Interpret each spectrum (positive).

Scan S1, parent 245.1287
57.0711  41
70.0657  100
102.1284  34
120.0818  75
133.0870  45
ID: Tentatively cyclo(L-Phe-D-Pro), O=C1NC(Cc2ccccc2)C(=O)N2CCCC12 or a related isomer (C14H16N2O2, [M+H]+).

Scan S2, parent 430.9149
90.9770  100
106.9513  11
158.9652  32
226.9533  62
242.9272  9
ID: Likely inorganic or metal-containing ion. (p = 0.80).

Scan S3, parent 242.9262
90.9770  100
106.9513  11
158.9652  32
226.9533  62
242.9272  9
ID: Likely inorganic or metal-containing ion. (p = 0.65).

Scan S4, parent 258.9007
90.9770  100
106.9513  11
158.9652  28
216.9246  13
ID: Likely inorganic or metal-containing ion. (p = 0.65).

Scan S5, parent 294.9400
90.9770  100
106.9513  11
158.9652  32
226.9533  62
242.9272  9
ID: Likely inorganic or metal-containing ion. (p = 0.80).

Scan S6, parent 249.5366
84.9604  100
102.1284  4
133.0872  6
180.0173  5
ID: Likely inorganic or metal-containing ion. (p = 0.65).

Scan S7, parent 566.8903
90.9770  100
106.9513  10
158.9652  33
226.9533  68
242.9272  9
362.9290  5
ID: Likely inorganic or metal-containing ion. (p = 0.80).

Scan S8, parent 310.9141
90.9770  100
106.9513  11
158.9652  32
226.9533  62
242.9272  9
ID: Likely inorganic or metal-containing ion. (p = 0.65).
